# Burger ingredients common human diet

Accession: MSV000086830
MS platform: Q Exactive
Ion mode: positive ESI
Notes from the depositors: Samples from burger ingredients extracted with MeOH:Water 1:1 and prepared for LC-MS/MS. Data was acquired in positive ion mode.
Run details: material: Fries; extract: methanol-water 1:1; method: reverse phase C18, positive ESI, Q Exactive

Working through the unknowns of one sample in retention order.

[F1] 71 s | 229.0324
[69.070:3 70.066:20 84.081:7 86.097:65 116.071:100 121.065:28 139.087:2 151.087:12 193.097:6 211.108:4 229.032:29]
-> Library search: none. No formula scored well.

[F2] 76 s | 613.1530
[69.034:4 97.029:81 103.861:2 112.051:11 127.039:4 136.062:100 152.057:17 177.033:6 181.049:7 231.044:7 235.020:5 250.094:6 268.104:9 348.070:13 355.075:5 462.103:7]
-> C20H26N10O11P+; most likely C20H25N10O11P as [M+H]+. No structure assigned. Likely class: Purine nucleotides. (p = 0.96).
Candidates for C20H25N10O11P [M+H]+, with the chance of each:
- Nc1nc2c(ncn2C2OC(CO)C(OP(=O)(O)OCC3OC(n4cnc5c(N)ncnc54)C(O)C3O)C2O)c(=O)[nH]1 14%
- Nc1nc2c(ncn2C2OC(CO)C(O)C2OP(=O)(O)OCC2OC(n3cnc4c(N)ncnc43)C(O)C2O)c(=O)[nH]1 10%
- Nc1nc2c(ncn2C2OC(COP(=O)(O)OC3C(CO)OC(n4cnc5c(N)ncnc54)C3O)C(O)C2O)c(=O)[nH]1 8%
- other 68%
Peaks:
- 97.029 C5H5O2+
- 112.051 C4H6N3O+
- 136.062 C5H6N5+
- 152.057 C5H6N5O+
- 250.094 C10H12N5O3+

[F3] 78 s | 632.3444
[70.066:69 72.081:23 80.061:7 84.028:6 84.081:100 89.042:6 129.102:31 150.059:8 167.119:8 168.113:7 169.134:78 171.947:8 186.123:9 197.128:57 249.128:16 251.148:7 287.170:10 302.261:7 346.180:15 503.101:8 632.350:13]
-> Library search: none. No formula scored well. Fragments with one fitting formula: 169.134 C9H17N2O+, 168.113 C8H14N3O+, 167.119 C9H15N2O+, 129.102 C6H13N2O+, 84.081 C5H10N+, 72.081 C4H10N+, 70.066 C4H8N+. Often a marker: 84.081 (lysine or pipecolate immonium), 70.066 (proline immonium); isomers are possible.

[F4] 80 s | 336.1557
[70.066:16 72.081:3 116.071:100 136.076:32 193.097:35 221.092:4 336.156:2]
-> Likely Gly-Tyr-Pro, NCC(=O)NC(Cc1ccc(O)cc1)C(=O)N1CCCC1C(=O)O or a close isomer (C16H21N3O5, [M+H]+). Likely class: Carboxylic acids and derivatives. (p = 0.72).
Candidates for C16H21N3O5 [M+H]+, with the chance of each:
- Gly-Tyr-Pro, NCC(=O)NC(Cc1ccc(O)cc1)C(=O)N1CCCC1C(=O)O 72%
- other 28%
Peaks:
- 70.066 C4H8N+
- 116.071 C5H10NO2+
- 136.076 C8H10NO+
- 193.097 C10H13N2O2+
- 336.156 precursor

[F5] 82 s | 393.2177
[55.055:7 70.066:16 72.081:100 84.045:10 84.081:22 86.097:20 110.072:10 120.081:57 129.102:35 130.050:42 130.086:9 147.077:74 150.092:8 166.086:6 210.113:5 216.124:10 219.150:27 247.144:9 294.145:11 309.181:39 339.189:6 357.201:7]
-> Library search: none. Formula candidates: C24H29N2O3+, score 0.59. The first would be C24H28N2O3 as [M+H]+. If C24H29N2O3+: assigned ions: 247.144 C14H19N2O2+, 219.150 C13H19N2O+, 210.113 C11H16NO3+, 166.086 C9H12NO2+, 150.092 C9H12NO+, 147.077 C5H11N2O3+, 130.086 C6H12NO2+, 130.050 C5H8NO3+, 129.102 C6H13N2O+, 120.081 C8H10N+, 86.097 C5H12N+, 84.081 C5H10N+, 84.045 C4H6NO+, 72.081 C4H10N+, 70.066 C4H8N+, 55.055 C4H7+.

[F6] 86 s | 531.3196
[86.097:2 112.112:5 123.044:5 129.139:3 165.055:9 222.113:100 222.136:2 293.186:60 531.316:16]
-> Likely Kukoamine A, O=C(CCc1ccc(O)c(O)c1)NCCCNCCCCNCCCNC(=O)CCc1ccc(O)c(O)c1 (C28H42N4O6, [M+H]+). (p = 0.82).
Candidates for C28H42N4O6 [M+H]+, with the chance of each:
- Kukoamine A, O=C(CCc1ccc(O)c(O)c1)NCCCNCCCCNCCCNC(=O)CCc1ccc(O)c(O)c1 82%
- Kukoamine B, NCCCN(CCCCNCCCNC(=O)CCc1ccc(O)c(O)c1)C(=O)CCc1ccc(O)c(O)c1 14%
- other 4%
Peaks:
- 112.112 C7H14N+
- 123.044 C7H7O2+ (*Cc1ccc(O)c(O)c1)
- 165.055 C9H9O3+ (*C(=O)CCc1ccc(O)c(O)c1)
- 222.113 C12H16NO3+ (*CCCNC(=O)CCc1ccc(O)c(O)c1)
- 293.186 C16H25N2O3+ (*CCCCNCCCNC(=O)CCc1ccc(O)c(O)c1)
- 531.316 precursor

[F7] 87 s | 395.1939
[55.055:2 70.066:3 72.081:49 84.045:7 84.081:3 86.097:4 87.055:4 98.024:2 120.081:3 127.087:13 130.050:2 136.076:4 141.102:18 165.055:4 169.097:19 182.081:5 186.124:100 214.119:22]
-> Tentatively Asn-Val-Tyr, CC(C)C(NC(=O)C(N)CC(N)=O)C(=O)NC(Cc1ccc(O)cc1)C(=O)O or a related isomer (C18H26N4O6, [M+H]+). (p = 0.53).
Candidates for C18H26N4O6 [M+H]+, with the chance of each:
- Asn-Val-Tyr, CC(C)C(NC(=O)C(N)CC(N)=O)C(=O)NC(Cc1ccc(O)cc1)C(=O)O 53%
- Val-Asn-Tyr, CC(C)C(N)C(=O)NC(CC(N)=O)C(=O)NC(Cc1ccc(O)cc1)C(=O)O 4%
- other 43%
Peaks:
- 72.081 C4H10N+
- 84.045 C4H6NO+
- 127.087 C6H11N2O+
- 136.076 C8H10NO+
- 141.102 C7H13N2O+
- 169.097 C8H13N2O2+
- 182.081 C9H12NO3+
- 186.124 C8H16N3O2+
- 214.119 C9H16N3O3+

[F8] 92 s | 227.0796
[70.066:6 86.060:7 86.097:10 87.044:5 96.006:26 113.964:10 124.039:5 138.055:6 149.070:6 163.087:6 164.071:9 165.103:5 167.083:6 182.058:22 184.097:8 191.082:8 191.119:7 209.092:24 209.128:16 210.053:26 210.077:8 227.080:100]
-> Likely Tryptophan, NC(Cc1c[nH]c2ccccc12)C(=O)O (C11H12N2O2, [M+Na]+). (p = 0.78).
Candidates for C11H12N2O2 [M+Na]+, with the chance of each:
- Tryptophan, NC(Cc1c[nH]c2ccccc12)C(=O)O 78%
- other 22%
Peaks:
- 70.066 C4H8N+
- 86.060 C4H8NO+
- 87.044 C4H7O2+
- 96.006 C2H3NNaO2+
- 124.039 C6H6NO2+
- 138.055 C7H8NO2+ loss of C4H4NNa
- 149.070 C8H9N2O+ loss of C3H3NaO
- 163.087 C9H11N2O+ loss of C2HNaO
- 164.071 C9H10NO2+ loss of C2H2NNa
- 182.058 C10H9NNaO+ loss of CH3NO
- 191.082 C10H11N2O2+ loss of CHNa
- 210.053 C11H9NNaO2+ loss of NH3
- 210.077 C11H11N2NaO+•
- 227.080 precursor

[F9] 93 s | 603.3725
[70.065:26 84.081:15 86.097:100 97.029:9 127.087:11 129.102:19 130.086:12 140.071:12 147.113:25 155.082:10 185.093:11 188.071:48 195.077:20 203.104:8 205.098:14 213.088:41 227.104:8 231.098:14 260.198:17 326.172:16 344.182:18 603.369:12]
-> C27H51N6O9+; most likely C27H50N6O9 as [M+H]+. No structure assigned. (p = 0.76).
Candidates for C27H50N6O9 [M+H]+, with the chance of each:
- CCC(C)C(NC(=O)C(CC(C)C)NC(=O)C(CCC(=O)O)NC(=O)C(N)C(C)O)C(=O)NC(CCCCN)C(=O)O (in silico) 11%
- other 89%
Peaks:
- 70.065 C4H8N+
- 84.081 C5H10N+
- 86.097 C5H12N+
- 97.029 C5H5O2+
- 127.087 C6H11N2O+
- 129.102 C6H13N2O+
- 130.086 C6H12NO2+
- 140.071 C7H10NO2+
- 147.113 C6H15N2O2+
- 155.082 C7H11N2O2+
- 185.093 C8H13N2O3+
- 188.071 C11H10NO2+
- 195.077 C9H11N2O3+
- 205.098 C11H13N2O2+
- 227.104 C11H11N6+
- 326.172 C15H24N3O5+
- 344.182 C15H26N3O6+
- 603.369 precursor

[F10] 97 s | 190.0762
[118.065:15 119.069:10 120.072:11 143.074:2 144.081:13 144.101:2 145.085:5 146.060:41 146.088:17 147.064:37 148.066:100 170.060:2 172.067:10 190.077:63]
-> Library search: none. No formula scored well. Mass differences fit C2H2O to 148.066.

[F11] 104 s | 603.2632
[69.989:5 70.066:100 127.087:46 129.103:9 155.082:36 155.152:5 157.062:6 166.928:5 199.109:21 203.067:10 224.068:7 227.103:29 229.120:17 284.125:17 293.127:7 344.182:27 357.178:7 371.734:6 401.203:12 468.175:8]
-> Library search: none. No formula scored well. Fragments with one fitting formula: 155.082 C7H11N2O2+, 129.103 C6H13N2O+, 127.087 C6H11N2O+, 70.066 C4H8N+. Often a marker: 70.066 (proline immonium); isomers are possible.

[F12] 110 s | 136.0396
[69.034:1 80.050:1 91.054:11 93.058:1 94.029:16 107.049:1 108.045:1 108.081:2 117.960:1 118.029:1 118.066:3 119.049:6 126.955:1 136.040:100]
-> The ion is C7H6NO2+.

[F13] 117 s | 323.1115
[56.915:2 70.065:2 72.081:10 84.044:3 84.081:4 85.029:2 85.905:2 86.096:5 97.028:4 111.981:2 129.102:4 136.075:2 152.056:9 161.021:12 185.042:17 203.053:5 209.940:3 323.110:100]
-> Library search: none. No formula scored well. Fragments with one fitting formula: 97.028 C5H5O2+, 86.096 C5H12N+, 85.029 C4H5O2+, 84.081 C5H10N+, 84.044 C4H6NO+, 72.081 C4H10N+, 70.065 C4H8N+. Often a marker: 86.096 (leucine or isoleucine immonium), 84.081 (lysine or pipecolate immonium), 84.044 (glutamate or glutamine fragment); isomers are possible.

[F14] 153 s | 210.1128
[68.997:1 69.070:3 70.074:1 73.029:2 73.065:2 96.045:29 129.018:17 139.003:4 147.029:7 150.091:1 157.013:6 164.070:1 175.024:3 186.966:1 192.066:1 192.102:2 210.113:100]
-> C11H16NO3+; most likely C11H15NO3 as [M+H]+. No structure assigned.

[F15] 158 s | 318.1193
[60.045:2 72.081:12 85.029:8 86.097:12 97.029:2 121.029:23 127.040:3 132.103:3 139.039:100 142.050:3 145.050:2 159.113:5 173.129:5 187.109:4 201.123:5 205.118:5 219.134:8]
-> Tentatively Benzoic acid + 1O, O-Hex, O=C(O)c1ccc(OC2OC(CO)C(O)C(O)C2O)cc1 or a related isomer (C13H16O8, [M+NH4]+). Likely class: Organooxygen compounds. (p = 0.59).
Candidates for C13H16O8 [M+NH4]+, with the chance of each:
- Benzoic acid + 1O, O-Hex, O=C(O)c1ccc(OC2OC(CO)C(O)C(O)C2O)cc1 14%
- glucosyl salicylate, O=C(OC1OC(CO)C(O)C(O)C1O)c1ccccc1O 4%
- 1-(4-Hydroxybenzoyl)glucose, O=C(OC1OC(CO)C(O)C(O)C1O)c1ccc(O)cc1 4%
- other 78%
Peaks:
- 85.029 C4H5O2+
- 121.029 C7H5O2+
- 139.039 C7H7O3+

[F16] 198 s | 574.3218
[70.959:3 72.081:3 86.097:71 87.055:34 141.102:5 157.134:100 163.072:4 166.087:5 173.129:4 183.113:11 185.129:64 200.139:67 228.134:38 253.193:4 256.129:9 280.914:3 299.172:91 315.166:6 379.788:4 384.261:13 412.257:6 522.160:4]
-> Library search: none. No formula scored well. Fragments with one fitting formula: 166.087 C9H12NO2+, 157.134 C8H17N2O+, 141.102 C7H13N2O+, 87.055 C3H7N2O+, 86.097 C5H12N+. Often a marker: 86.097 (leucine or isoleucine immonium); isomers are possible.

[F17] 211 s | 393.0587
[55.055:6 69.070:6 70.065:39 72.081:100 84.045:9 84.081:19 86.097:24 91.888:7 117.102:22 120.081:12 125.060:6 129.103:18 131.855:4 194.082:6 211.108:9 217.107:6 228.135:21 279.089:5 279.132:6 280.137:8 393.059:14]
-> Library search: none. No formula scored well. Fragments with one fitting formula: 129.103 C6H13N2O+, 125.060 C7H9O2+, 120.081 C8H10N+, 117.102 C5H13N2O+, 86.097 C5H12N+, 84.081 C5H10N+, 84.045 C4H6NO+, 72.081 C4H10N+, 70.065 C4H8N+, 69.070 C5H9+, 55.055 C4H7+. Often a marker: 86.097 (leucine or isoleucine immonium), 84.081 (lysine or pipecolate immonium), 70.065 (proline immonium); isomers are possible.

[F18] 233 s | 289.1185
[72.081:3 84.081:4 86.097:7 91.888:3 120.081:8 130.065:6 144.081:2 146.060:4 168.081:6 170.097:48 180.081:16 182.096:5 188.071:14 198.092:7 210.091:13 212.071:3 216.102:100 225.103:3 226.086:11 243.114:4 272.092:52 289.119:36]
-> Tentatively O=C(O)CCC1NC(C(=O)O)Cc2c1[nH]c1ccccc21 (C15H16N2O4, [M+H]+). Likely class: Harmala alkaloids. (p = 0.59).
Candidates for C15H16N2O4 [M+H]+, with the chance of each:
- O=C(O)CCC1NC(C(=O)O)Cc2c1[nH]c1ccccc21 59%
- O=C(O)CCC1(C(=O)O)NCCc2c1[nH]c1ccccc21 4%
- other 37%
Peaks:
- 86.097 C5H12N+
- 120.081 C8H10N+
- 130.065 C9H8N+
- 146.060 C9H8NO+
- 168.081 C12H10N+
- 170.097 C12H12N+
- 180.081 C13H10N+
- 182.096 C13H12N+
- 188.071 C11H10NO2+
- 198.092 C13H12NO+ loss of C2H5NO3
- 210.091 C14H12NO+ loss of CH5NO3
- 216.102 C13H14NO2+ loss of C2H3NO2
- 226.086 C14H12NO2+ loss of CH5NO2
- 272.092 C15H14NO4+ loss of NH3
- 289.119 precursor

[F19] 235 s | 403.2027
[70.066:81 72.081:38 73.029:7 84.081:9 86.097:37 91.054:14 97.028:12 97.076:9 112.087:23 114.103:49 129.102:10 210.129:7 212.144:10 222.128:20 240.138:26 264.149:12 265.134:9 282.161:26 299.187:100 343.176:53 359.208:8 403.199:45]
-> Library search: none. No formula scored well. Fragments with one fitting formula: 129.102 C6H13N2O+, 114.103 C5H12N3+, 112.087 C5H10N3+, 97.076 C5H9N2+, 97.028 C5H5O2+, 91.054 C7H7+, 86.097 C5H12N+, 84.081 C5H10N+, 73.029 C3H5O2+, 72.081 C4H10N+, 70.066 C4H8N+. Often a marker: 86.097 (leucine or isoleucine immonium), 70.066 (proline immonium); isomers are possible.

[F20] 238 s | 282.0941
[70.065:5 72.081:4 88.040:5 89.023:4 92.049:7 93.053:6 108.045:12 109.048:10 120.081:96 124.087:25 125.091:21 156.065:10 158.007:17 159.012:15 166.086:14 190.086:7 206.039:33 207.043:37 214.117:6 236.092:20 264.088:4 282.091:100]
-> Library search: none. No formula scored well. Fragments with one fitting formula: 120.081 C8H10N+, 108.045 C6H6NO+, 92.049 C6H6N+, 88.040 C3H6NO2+. Often a marker: 120.081 (phenylalanine immonium); isomers are possible.

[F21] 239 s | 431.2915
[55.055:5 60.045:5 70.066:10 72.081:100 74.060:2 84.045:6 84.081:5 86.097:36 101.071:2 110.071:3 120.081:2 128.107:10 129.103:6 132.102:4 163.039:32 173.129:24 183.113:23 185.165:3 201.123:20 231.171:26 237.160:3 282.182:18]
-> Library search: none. Formula candidates: C25H39N2O4+, score 0.48. Fragments with one fitting formula: 173.129 C8H17N2O2+, 129.103 C6H13N2O+, 128.107 C7H14NO+, 86.097 C5H12N+, 84.045 C4H6NO+, 72.081 C4H10N+, 70.066 C4H8N+, 60.045 C2H6NO+. Often a marker: 86.097 (leucine or isoleucine immonium); isomers are possible.

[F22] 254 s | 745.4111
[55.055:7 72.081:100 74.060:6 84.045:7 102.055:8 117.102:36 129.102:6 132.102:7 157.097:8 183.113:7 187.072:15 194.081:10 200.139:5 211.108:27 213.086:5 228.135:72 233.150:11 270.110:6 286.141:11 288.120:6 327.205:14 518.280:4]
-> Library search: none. No formula scored well. Fragments with one fitting formula: 157.097 C7H13N2O2+, 132.102 C6H14NO2+, 129.102 C6H13N2O+, 117.102 C5H13N2O+, 102.055 C4H8NO2+, 84.045 C4H6NO+, 74.060 C3H8NO+, 72.081 C4H10N+, 55.055 C4H7+.
